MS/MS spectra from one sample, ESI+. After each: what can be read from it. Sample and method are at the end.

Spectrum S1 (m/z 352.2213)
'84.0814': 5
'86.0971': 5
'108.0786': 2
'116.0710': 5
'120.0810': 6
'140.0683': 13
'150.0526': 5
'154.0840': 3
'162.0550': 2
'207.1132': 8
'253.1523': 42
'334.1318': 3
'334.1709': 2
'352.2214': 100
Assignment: Best ion formula, uncertain: C16H31N3NaO4+. (p = 0.60). RT = 3.4 min.
Peak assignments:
  84.0814: C5H10N+
  86.0971: C5H12N+
  108.0786: C5H11NNa+
  116.0710: C5H10NO2+
  120.0810: C8H10N+
  140.0683: C5H11NNaO2+
  150.0526: C6H9NNaO2+
  154.0840: C6H13NNaO2+ (C10H18N2O2 lost)
  162.0550: C9H8NO2+ (C7H23N2NaO2 lost)
  253.1523: C11H22N2NaO3+ (C5H9NO lost)
  352.2214: C16H31N3NaO4+ precursor

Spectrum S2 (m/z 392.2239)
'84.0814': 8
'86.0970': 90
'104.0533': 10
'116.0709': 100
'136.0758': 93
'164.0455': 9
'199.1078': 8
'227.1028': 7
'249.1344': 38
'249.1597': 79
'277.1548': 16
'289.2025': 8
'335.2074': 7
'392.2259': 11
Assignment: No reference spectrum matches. No formula scored well. By mass alone: 116.0709 C5H10NO2+, 86.0970 C5H12N+, 84.0814 C5H10N+. RT = 3.2 min

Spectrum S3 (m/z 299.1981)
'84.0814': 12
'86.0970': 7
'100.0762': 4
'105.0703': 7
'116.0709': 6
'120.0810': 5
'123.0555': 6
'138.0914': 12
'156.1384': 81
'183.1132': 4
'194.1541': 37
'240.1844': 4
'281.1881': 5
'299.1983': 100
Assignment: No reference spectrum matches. Tentative formulas, best first: C15H27N2O4+ (87% of fragment height). The first would be C15H26N2O4 as [M+H]+. If C15H27N2O4+: peaks explained: 194.1541 C12H20NO+, 183.1132 C9H15N2O2+, 156.1384 C9H18NO+, 138.0914 C8H12NO+, 123.0555 C6H7N2O+, 120.0810 C8H10N+, 116.0709 C5H10NO2+, 105.0703 C8H9+, 100.0762 C5H10NO+, 86.0970 C5H12N+, 84.0814 C5H10N+. RT = 3.2 min

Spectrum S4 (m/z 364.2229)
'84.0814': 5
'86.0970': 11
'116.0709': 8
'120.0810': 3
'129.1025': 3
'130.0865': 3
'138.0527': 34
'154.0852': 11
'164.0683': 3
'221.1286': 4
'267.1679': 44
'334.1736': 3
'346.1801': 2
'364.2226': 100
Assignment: Best ion formula, uncertain: C19H30N3O4+. This spectrum alone may not be enough to confirm it. RT = 3.3 min

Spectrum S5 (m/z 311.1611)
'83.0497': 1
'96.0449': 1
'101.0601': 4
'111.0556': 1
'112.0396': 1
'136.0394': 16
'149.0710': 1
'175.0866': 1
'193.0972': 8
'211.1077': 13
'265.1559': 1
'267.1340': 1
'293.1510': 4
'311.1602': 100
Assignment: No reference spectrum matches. Tentative formulas, best first: C15H23N2O5+ (100% of fragment height). The first would be C15H22N2O5 as [M+H]+. If C15H23N2O5+: main product ions: 293.1510 C15H21N2O4+, 267.1340 C13H19N2O4+, 211.1077 C10H15N2O3+, 193.0972 C10H13N2O2+, 149.0710 C8H9N2O+, 136.0394 C7H6NO2+, 112.0396 C5H6NO2+, 111.0556 C5H7N2O+, 101.0601 C5H9O2+, 96.0449 C5H6NO+, 83.0497 C5H7O+. Precursor loses H2O to 293.1510. RT = 3.2 min

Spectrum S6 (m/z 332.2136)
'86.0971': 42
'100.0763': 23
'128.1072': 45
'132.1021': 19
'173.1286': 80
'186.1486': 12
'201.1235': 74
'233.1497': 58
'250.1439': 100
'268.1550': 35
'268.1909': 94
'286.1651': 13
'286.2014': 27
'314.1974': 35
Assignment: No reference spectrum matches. No formula scored well. By mass alone: 132.1021 C6H14NO2+, 128.1072 C7H14NO+, 100.0763 C5H10NO+, 86.0971 C5H12N+. RT = 3.3 min

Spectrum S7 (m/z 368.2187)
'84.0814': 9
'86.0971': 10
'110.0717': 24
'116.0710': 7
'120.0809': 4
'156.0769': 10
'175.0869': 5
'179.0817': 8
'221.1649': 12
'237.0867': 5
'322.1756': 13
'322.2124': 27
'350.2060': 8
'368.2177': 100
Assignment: Best ion formula, uncertain: C18H30N3O5+. A better scan would help confirm this. (p = 0.62). RT = 3.3 min.
Peak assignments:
  84.0814: C5H10N+
  86.0971: C5H12N+
  110.0717: C5H8N3+
  116.0710: C5H10NO2+
  120.0809: C8H10N+
  156.0769: C6H10N3O2+
  175.0869: C10H11N2O+ (C8H19NO4 lost)
  179.0817: C9H11N2O2+ (C9H19NO3 lost)
  221.1649: C13H21N2O+ (C5H9NO4 lost)
  237.0867: C11H13N2O4+ (C7H17NO lost)
  322.1756: C16H24N3O4+ (C2H6O lost)
  322.2124: C17H28N3O3+ (CH2O2 lost)
  368.2177: C18H30N3O5+ precursor

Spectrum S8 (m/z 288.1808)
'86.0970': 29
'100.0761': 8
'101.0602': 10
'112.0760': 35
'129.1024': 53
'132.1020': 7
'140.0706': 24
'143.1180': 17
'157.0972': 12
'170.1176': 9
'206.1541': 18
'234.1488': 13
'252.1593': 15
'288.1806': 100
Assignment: Best ion formula, uncertain: C14H26NO5+. A better scan would help confirm this. (p = 0.88). RT = 3.0 min.
Peak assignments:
  86.0970: C5H12N+
  100.0761: C5H10NO+ (C9H16O4 lost)
  101.0602: C5H9O2+ (C9H17NO3 lost)
  112.0760: C6H10NO+ (C8H16O4 lost)
  132.1020: C6H14NO2+ (C8H12O3 lost)
  140.0706: C7H10NO2+ (C7H16O3 lost)
  170.1176: C9H16NO2+ (C5H10O3 lost)
  206.1541: C13H20NO+ (CH6O4 lost)
  234.1488: C14H20NO2+ (3 H2O lost)
  252.1593: C14H22NO3+ (2 H2O lost)
  288.1806: C14H26NO5+ precursor

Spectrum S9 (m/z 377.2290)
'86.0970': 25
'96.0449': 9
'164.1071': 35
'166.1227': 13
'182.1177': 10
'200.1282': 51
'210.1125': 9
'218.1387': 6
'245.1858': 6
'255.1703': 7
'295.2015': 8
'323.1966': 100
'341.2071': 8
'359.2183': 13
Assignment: C17H33N2O7+; most likely C17H32N2O7 as [M+H]+. No structure assigned. (p = 0.88). RT = 3.3 min.
Peak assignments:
  86.0970: C5H12N+
  96.0449: C5H6NO+
  164.1071: C10H14NO+
  166.1227: C10H16NO+
  182.1177: C10H16NO2+ (C7H17NO5 lost)
  200.1282: C10H18NO3+ (C7H15NO4 lost)
  218.1387: C10H20NO4+ (C7H13NO3 lost)
  245.1858: C12H25N2O3+ (C5H8O4 lost)
  255.1703: C13H23N2O3+ (C4H10O4 lost)
  295.2015: C16H27N2O3+ (CH6O4 lost)
  323.1966: C17H27N2O4+ (3 H2O lost)
  341.2071: C17H29N2O5+ (2 H2O lost)
  359.2183: C17H31N2O6+ (H2O lost)

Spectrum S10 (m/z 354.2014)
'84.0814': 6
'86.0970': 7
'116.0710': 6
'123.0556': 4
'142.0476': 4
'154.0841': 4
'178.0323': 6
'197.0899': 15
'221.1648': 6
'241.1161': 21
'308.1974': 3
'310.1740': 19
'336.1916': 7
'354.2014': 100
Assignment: Best ion formula, uncertain: C15H29N3NaO5+. (p = 0.64). RT = 3.0 min.
Peak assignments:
  84.0814: C5H10N+
  86.0970: C5H12N+
  116.0710: C5H10NO2+
  123.0556: C6H7N2O+
  142.0476: C4H9NNaO3+
  154.0841: C6H13NNaO2+
  197.0899: C7H14N2NaO3+ (C8H15NO2 lost)
  221.1648: C13H21N2O+ (C2H8NNaO4 lost)
  241.1161: C9H18N2NaO4+ (C6H11NO lost)
  310.1740: C13H25N3NaO4+ (C2H4O lost)
  336.1916: C15H27N3NaO4+ (H2O lost)
  354.2014: C15H29N3NaO5+ precursor

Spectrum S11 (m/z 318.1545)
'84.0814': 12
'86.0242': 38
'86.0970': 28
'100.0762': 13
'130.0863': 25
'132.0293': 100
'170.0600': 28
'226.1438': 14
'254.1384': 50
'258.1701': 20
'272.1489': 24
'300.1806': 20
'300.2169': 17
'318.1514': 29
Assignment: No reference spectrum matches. No formula scored well. Precursor loses CH2O2 to 272.1489, CH2O2 + H2O to 254.1384. By mass alone: 100.0762 C5H10NO+, 86.0970 C5H12N+, 86.0242 C3H4NO2+, 84.0814 C5H10N+. RT = 3.2 min

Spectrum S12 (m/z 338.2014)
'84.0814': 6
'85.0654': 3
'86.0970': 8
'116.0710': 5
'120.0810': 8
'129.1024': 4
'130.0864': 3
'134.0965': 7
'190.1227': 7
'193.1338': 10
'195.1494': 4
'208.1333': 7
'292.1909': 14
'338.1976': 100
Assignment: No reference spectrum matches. No formula scored well. By mass alone: 134.0965 C9H12N+, 120.0810 C8H10N+, 116.0710 C5H10NO2+, 86.0970 C5H12N+, 85.0654 C5H9O+, 84.0814 C5H10N+. RT = 3.4 min

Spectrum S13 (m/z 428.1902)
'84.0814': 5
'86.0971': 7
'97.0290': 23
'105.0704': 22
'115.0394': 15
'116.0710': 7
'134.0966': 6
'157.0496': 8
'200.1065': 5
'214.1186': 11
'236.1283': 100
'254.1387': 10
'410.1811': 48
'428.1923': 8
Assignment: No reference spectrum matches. Tentative formulas, best first: C18H31NNaO9+ (97% of fragment height). Precursor loses H2O to 410.1811. By mass alone: 134.0966 C9H12N+, 116.0710 C5H10NO2+, 115.0394 C5H7O3+, 105.0704 C8H9+, 97.0290 C5H5O2+, 86.0971 C5H12N+. RT = 3.2 min

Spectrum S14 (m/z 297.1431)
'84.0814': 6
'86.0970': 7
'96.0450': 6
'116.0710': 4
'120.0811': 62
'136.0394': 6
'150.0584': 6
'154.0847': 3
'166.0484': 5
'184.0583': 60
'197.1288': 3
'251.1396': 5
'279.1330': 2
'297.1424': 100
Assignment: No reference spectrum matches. No formula scored well. By mass alone: 120.0811 C8H10N+, 116.0710 C5H10NO2+, 96.0450 C5H6NO+, 86.0970 C5H12N+, 84.0814 C5H10N+. RT = 3.1 min

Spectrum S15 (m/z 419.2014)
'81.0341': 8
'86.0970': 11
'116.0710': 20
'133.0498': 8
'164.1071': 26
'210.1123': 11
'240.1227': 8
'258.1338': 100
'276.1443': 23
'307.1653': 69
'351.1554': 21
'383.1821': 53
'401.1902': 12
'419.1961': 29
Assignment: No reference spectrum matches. Tentative formulas, best first: C18H31N2O9+ (96% of fragment height). Precursor loses H2O to 401.1902, 2 H2O to 383.1821. By mass alone: 116.0710 C5H10NO2+, 86.0970 C5H12N+, 81.0341 C5H5O+. RT = 3.0 min

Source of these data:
Organism: Mus musculus
MS platform: Q Exactive
Study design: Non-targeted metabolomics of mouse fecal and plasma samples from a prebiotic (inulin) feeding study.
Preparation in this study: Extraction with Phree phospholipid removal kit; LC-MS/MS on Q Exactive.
Extract: Phree phospholipid removal kit
Material: feces
Treatment: inulin prebiotic
Title: Plasma and Fecal Samples
Keywords: metabolomics, plasma
